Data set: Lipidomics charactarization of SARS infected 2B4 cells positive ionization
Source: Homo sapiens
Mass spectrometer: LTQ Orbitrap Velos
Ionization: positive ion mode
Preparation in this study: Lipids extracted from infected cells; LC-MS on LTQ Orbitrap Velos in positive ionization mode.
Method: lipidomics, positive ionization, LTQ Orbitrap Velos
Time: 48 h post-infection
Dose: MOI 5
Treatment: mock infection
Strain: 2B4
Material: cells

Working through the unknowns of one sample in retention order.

Scan(Spectrum=1, ParentMz=804.5884, Z="1+", RtSeconds=3145, peakList={786.6988: 141, 760.6414: 68, 663.6569: 32, 605.6324: 63, 420.9929: 43, 420.3593: (999, "C23H51NO3P+"), 385.2989: 290, 185.0460: 32, 184.0653: 169})
Annotation: Composition C47H83NO7P+; not identified further. This scan alone may not settle the call. (p = 0.95)

Scan(Spectrum=2, ParentMz=702.5421, Z="1+", RtSeconds=3147, peakList={684.5878: 144, 392.3074: 37, 390.2948: 37, 364.2610: (999, "C18H39NO4P+"), 339.2758: 272})
Annotation: Tentative composition C39H77NO7P+. (p = 0.81)

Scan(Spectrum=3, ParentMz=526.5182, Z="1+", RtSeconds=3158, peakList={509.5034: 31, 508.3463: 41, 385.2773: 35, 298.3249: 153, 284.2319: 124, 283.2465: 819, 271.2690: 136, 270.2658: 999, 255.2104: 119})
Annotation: Composition C33H68NO3+; not identified further. This scan alone may not settle the call. Some main peaks are unassigned, so the spectrum may be mixed.

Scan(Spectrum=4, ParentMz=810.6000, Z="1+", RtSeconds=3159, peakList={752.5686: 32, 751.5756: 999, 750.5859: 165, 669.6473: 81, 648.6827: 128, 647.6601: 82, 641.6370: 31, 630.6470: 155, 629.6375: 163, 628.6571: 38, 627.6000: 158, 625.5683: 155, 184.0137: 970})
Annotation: Tentative composition C46H85NO8P+.

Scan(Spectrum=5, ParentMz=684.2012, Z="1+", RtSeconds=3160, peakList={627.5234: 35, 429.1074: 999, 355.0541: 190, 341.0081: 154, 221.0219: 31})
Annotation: Likely siloxane background ion. This scan alone may not settle the call. (p = 0.93)

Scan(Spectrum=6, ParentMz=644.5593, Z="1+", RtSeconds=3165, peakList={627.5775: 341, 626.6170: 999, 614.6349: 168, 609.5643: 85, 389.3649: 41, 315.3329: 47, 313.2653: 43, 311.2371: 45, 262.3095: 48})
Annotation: Tentative composition C41H74NO4+. This scan alone may not settle the call. Some main peaks are unassigned, so the spectrum may be mixed.

Scan(Spectrum=7, ParentMz=778.5700, Z="1+", RtSeconds=3170, peakList={760.6269: 179, 735.5912: 74, 637.6002: 152, 420.3308: 58, 418.3120: 53, 393.2635: 53, 392.2935: 999, 390.2657: 67, 387.2832: 456, 186.0265: 31, 185.0278: 40, 184.0370: (107, "C4H11NO5P+")})
Annotation: Composition C45H81NO7P+; not identified further. Likely class: Glycerophospholipids. This scan alone may not settle the call. (p = 0.90)

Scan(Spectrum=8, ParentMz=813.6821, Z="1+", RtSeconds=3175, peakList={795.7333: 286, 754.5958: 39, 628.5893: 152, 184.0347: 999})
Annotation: Tentative composition C47H94N2O6P+. This scan alone may not settle the call. Some main peaks are unassigned, so the spectrum may be mixed.

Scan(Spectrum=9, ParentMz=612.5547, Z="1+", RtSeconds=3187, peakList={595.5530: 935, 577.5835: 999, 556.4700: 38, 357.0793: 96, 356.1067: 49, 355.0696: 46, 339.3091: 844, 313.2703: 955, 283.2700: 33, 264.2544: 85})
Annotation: Composition C37H74NO5+; not identified further.

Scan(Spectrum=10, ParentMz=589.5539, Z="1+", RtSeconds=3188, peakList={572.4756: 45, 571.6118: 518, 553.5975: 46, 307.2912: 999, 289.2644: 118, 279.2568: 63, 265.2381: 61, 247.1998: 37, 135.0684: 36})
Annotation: Composition C39H73O3+; not identified further. This scan alone may not settle the call. Some main peaks are unassigned, so the spectrum may be mixed.

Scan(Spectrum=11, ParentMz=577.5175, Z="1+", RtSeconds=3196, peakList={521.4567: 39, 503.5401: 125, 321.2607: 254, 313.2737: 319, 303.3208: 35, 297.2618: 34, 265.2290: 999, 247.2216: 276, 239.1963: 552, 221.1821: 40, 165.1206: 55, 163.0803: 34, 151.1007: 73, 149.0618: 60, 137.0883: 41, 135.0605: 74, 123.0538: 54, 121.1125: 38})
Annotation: Tentative composition C37H69O4+. Some main peaks are unassigned, so the spectrum may be mixed.

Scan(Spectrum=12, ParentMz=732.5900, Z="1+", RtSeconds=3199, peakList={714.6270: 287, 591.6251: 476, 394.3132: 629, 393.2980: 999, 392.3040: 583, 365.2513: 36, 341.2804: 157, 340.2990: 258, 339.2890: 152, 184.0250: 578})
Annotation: Composition C41H83NO7P+; not identified further. This scan alone may not settle the call.

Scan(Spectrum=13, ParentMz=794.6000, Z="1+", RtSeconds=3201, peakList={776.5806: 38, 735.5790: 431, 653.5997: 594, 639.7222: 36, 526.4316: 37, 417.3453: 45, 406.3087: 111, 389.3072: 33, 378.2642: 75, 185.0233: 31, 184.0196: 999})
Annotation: Tentative composition C46H85NO7P+. This scan alone may not settle the call. Some main peaks are unassigned, so the spectrum may be mixed.

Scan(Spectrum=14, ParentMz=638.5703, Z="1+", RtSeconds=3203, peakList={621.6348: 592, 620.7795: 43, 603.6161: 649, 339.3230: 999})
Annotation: Composition C39H76NO5+; not identified further. This scan alone may not settle the call. Some main peaks are unassigned, so the spectrum may be mixed.

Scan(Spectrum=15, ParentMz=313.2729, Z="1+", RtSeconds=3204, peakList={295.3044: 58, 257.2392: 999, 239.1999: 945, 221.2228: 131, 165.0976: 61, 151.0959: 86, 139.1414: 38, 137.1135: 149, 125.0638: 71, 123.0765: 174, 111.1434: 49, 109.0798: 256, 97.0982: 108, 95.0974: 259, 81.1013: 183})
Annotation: Tentative composition C19H37O3+. Some main peaks are unassigned, so the spectrum may be mixed.
